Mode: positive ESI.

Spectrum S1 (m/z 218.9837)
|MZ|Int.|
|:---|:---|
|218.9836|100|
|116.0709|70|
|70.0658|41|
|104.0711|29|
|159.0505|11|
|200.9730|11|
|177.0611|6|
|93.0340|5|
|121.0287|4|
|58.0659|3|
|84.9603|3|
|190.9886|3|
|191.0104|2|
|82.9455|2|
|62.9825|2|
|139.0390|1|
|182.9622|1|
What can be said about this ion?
Tentative composition C7H4N2NaO3S+. This spectrum alone may not be enough to confirm it. Some main peaks are unassigned, so the spectrum may be mixed. It comes off at 51 s.

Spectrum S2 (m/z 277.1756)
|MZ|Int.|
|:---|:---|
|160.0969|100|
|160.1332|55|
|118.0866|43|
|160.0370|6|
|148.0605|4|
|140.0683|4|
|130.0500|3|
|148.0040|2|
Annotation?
Formula candidates: C12H25N2O5+, score 0.80. Top candidate: [M+H]+ of C12H24N2O5. Under C12H25N2O5+: main product ions: 160.1332 C8H18NO2+, 160.0969 C7H14NO3+, 148.0605 C5H10NO4+, 118.0866 C5H12NO2+. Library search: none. It comes off at 60 s.

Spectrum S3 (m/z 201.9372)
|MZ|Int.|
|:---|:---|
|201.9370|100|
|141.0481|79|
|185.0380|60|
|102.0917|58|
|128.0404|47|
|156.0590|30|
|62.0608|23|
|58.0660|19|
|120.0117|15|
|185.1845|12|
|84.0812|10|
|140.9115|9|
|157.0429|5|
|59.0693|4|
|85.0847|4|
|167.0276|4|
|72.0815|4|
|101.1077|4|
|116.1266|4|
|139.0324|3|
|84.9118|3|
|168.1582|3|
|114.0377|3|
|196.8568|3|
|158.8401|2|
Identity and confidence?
No formula scored well. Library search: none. It comes off at 60 s.

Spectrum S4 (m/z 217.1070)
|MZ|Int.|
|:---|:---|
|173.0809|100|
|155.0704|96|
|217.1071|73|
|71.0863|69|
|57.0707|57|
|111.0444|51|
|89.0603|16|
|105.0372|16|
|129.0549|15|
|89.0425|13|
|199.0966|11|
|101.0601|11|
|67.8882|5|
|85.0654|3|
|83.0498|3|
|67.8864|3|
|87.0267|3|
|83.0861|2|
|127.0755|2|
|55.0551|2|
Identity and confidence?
Tentative composition C10H17O5+. A better scan would help confirm this. (p = 0.84). It comes off at 36 s.
Peaks:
57.0707 = C4H9+ (loss of C6H8O5)
71.0863 = C5H11+ (loss of C5H6O5)
89.0603 = C4H9O2+ (loss of C6H8O3)
101.0601 = C5H9O2+ (loss of C5H8O3)
111.0444 = C6H7O2+ (loss of C4H10O3)
129.0549 = C6H9O3+ (loss of C4H8O2)
155.0704 = C8H11O3+ (loss of C2H6O2)
173.0809 = C8H13O4+ (loss of C2H4O)
199.0966 = C10H15O4+ (loss of H2O)
217.1071 = precursor

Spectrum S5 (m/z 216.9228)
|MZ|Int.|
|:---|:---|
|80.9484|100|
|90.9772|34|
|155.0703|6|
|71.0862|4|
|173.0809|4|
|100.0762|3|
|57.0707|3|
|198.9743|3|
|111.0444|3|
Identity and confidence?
Probably not a sample metabolite as such: salt cluster ion, C2H2O4ClNa4+. (p = 0.97). It comes off at 56 s.

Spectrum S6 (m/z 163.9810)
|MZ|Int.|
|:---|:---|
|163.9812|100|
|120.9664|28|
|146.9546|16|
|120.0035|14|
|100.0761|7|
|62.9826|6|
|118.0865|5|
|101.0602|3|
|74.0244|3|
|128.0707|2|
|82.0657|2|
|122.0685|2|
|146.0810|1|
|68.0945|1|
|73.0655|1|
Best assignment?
Mass differences fit NH3 to 146.9546. No formula scored well. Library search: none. It comes off at 59 s.

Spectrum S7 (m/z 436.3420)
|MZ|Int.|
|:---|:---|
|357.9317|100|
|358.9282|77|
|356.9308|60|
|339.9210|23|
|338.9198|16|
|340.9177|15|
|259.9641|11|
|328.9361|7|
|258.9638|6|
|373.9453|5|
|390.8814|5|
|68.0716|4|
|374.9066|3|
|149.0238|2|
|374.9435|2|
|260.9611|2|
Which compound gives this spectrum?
Tentative composition C26H46NO4+. Some main peaks are unassigned, so the spectrum may be mixed. It comes off at 50 s.

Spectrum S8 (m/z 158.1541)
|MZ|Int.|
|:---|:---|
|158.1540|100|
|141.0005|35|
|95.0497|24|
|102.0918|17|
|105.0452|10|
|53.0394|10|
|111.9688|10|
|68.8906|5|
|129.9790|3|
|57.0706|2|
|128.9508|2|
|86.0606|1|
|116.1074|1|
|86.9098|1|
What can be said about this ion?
Likely formula C9H19NO ([M+H]+, ion C9H20NO+). It comes off at 46 s.

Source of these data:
Organism listed for the study: Bathymodiolus antarcticus|1684310
Acquired on: Q Exactive
Preparation in this study: Gill filament tissue extracts analysed by UPLC-MS/MS on a Q Exactive.
Material: gill filament
Title: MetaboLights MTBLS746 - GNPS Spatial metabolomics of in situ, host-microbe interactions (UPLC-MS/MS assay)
Keywords: GNPS Metabolomics MetaboLights
Accession: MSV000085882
